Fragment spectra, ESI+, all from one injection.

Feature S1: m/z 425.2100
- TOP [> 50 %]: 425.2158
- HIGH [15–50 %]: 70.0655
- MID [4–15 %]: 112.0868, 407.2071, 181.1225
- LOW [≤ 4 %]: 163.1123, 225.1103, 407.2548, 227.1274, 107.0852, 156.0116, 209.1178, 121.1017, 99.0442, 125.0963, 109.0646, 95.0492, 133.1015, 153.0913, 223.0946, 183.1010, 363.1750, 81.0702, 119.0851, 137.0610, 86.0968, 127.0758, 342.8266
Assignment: Small ions: 163.1123 C11H15O+, 112.0868 C5H10N3+, 107.0852 C8H11+, 70.0655 C4H8N+. RT 2.1 min.

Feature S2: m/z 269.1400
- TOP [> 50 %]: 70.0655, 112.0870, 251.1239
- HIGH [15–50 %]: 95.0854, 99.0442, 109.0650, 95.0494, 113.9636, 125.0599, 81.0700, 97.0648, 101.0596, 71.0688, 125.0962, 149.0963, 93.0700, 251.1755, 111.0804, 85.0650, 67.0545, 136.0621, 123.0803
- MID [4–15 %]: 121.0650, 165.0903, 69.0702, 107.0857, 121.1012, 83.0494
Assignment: Small ions: 149.0963 C10H13O+, 125.0599 C7H9O2+, 121.0650 C8H9O+, 109.0650 C7H9O+, 107.0857 C8H11+, 99.0442 C5H7O2+, 95.0854 C7H11+, 95.0494 C6H7O+, 93.0700 C7H9+, 85.0650 C5H9O+, 83.0494 C5H7O+, 81.0700 C6H9+, 70.0655 C4H8N+, 69.0702 C5H9+, 67.0545 C5H7+. RT 1.6 min.

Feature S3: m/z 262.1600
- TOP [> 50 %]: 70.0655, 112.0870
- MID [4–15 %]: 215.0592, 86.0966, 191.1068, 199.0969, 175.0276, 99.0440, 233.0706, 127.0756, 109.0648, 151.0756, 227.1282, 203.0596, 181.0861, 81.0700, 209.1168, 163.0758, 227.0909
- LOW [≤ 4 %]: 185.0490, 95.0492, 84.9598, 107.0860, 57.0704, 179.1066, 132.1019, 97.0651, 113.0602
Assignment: Small ions: 127.0756 C7H11O2+, 86.0966 C5H12N+, 70.0655 C4H8N+. RT 0.6 min.

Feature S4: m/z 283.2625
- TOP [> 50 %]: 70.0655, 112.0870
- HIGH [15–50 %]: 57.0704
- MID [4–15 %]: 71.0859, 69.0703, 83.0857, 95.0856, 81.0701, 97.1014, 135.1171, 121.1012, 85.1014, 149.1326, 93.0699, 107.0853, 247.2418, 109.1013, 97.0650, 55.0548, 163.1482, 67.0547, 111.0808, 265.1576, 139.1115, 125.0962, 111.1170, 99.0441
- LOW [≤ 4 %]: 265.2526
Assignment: Small ions: 109.1013 C8H13+, 97.1014 C7H13+, 97.0650 C6H9O+, 95.0856 C7H11+, 85.1014 C6H13+, 83.0857 C6H11+, 81.0701 C6H9+, 71.0859 C5H11+, 70.0655 C4H8N+, 69.0703 C5H9+, 57.0704 C4H9+, 55.0548 C4H7+. RT 0.6 min.

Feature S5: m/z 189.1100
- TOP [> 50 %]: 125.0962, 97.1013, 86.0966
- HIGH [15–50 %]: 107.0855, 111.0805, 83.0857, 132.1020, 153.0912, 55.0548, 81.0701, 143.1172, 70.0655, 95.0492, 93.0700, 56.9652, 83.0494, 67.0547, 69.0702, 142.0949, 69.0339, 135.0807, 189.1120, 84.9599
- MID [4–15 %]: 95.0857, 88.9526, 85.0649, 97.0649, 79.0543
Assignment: Small ions: 86.0966 C5H12N+, 70.0655 C4H8N+. RT 0.7 min.

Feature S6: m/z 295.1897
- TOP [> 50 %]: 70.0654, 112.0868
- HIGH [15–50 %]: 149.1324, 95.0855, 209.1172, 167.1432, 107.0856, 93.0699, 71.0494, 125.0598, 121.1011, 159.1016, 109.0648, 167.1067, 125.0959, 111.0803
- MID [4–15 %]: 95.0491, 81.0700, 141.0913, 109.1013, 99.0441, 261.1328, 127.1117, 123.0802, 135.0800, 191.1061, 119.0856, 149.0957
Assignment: Losses from the precursor: C6H10O4 to 149.1324. Small ions: 149.1324 C11H17+, 141.0913 C8H13O2+, 119.0856 C9H11+, 109.1013 C8H13+, 107.0856 C8H11+, 95.0855 C7H11+, 93.0699 C7H9+, 81.0700 C6H9+, 71.0494 C4H7O+, 70.0654 C4H8N+. RT 2.0 min.

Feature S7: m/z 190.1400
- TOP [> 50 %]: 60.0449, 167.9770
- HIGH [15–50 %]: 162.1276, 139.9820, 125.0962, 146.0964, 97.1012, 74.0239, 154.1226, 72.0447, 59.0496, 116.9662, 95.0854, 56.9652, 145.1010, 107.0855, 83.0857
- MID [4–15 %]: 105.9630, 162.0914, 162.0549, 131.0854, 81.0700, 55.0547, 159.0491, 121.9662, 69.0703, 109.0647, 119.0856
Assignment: Unassigned. RT 1.6 min.

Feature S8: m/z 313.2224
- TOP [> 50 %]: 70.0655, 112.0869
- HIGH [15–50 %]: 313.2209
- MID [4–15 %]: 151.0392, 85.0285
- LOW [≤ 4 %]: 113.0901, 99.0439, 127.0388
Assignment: Ranked ion formulas (unconfirmed): C15H29N4O3+ 0.56. If right, neutral C15H28N4O3, [M+H]+. If C15H29N4O3+: assigned ions: 151.0392 C8H7O3+, 112.0869 C5H10N3+, 85.0285 C4H5O2+, 70.0655 C4H8N+. RT 1.5 min.

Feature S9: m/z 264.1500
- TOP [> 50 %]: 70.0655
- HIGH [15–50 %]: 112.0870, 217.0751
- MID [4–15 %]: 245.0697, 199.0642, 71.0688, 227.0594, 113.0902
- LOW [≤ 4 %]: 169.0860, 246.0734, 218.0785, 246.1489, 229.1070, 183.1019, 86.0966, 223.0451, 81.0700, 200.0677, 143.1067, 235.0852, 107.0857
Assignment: Small ions: 70.0655 C4H8N+. Ranked ion formulas (unconfirmed): C17H18N3+ 0.12. RT 0.9 min.

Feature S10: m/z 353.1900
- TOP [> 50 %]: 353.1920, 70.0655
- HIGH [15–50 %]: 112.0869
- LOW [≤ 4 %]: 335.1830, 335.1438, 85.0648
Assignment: Tentative composition C17H26N3O5+. What was isolated is the M+1 isotope of that ion. RT 2.1 min.

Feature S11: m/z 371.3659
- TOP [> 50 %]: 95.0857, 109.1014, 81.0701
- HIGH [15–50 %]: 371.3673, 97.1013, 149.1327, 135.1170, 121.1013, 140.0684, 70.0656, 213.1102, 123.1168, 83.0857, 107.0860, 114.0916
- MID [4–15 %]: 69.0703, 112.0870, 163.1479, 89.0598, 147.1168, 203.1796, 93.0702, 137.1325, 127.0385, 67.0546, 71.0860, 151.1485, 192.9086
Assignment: Small ions: 163.1479 C12H19+, 151.1485 C11H19+, 149.1327 C11H17+, 147.1168 C11H15+, 137.1325 C10H17+, 135.1170 C10H15+, 123.1168 C9H15+, 114.0916 C6H12NO+, 109.1014 C8H13+, 107.0860 C8H11+, 97.1013 C7H13+, 95.0857 C7H11+, 93.0702 C7H9+, 89.0598 C4H9O2+, 83.0857 C6H11+, 81.0701 C6H9+, 71.0860 C5H11+, 70.0656 C4H8N+, 69.0703 C5H9+, 67.0546 C5H7+. RT 1.1 min.

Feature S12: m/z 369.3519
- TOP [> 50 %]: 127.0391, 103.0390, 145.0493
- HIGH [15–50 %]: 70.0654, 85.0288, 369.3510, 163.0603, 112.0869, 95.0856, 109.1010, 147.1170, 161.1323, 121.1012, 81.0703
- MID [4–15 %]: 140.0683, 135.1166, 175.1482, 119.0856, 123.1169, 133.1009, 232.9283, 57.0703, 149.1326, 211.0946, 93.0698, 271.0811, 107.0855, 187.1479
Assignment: Small ions: 161.1323 C12H17+, 149.1326 C11H17+, 147.1170 C11H15+, 135.1166 C10H15+, 127.0391 C6H7O3+, 123.1169 C9H15+, 119.0856 C9H11+, 109.1010 C8H13+, 107.0855 C8H11+, 103.0390 C4H7O3+, 95.0856 C7H11+, 93.0698 C7H9+, 85.0288 C4H5O2+, 81.0703 C6H9+, 70.0654 C4H8N+, 57.0703 C4H9+. RT 1.1 min.

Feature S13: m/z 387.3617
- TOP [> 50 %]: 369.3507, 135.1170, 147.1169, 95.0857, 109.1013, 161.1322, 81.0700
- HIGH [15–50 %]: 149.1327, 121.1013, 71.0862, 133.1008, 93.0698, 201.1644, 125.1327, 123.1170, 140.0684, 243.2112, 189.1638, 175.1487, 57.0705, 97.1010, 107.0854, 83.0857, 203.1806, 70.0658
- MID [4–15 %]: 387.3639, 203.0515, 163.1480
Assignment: Losses from the precursor: H2O to 369.3507. Small ions: 163.1480 C12H19+, 161.1322 C12H17+, 149.1327 C11H17+, 147.1169 C11H15+, 135.1170 C10H15+, 125.1327 C9H17+, 123.1170 C9H15+, 109.1013 C8H13+, 107.0854 C8H11+, 97.1010 C7H13+, 95.0857 C7H11+, 93.0698 C7H9+, 83.0857 C6H11+, 81.0700 C6H9+, 71.0862 C5H11+, 70.0658 C4H8N+, 57.0705 C4H9+. RT 1.2 min.

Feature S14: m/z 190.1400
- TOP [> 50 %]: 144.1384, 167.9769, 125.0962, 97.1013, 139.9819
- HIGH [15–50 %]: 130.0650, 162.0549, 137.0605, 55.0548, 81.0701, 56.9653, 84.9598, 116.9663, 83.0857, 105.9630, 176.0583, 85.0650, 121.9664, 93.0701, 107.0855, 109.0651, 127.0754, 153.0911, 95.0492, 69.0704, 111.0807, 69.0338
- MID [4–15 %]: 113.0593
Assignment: Not annotated. RT 0.8 min.

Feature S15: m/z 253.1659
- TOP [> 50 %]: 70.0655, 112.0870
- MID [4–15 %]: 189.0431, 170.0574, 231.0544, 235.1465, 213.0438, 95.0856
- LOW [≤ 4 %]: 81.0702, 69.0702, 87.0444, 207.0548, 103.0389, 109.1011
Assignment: Small ions: 70.0655 C4H8N+. Ranked ion formulas (unconfirmed): C12H21N4O2+ 0.11. RT 0.9 min.

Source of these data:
Source: Homo sapiens
MS platform: Q Exactive
Extract: ethanol-water (9:1)
Material: anal region
Clinical group: healthy
Method: C18 positive ESI, Q Exactive
Project: Amerindians UrbanizationGradient
Repository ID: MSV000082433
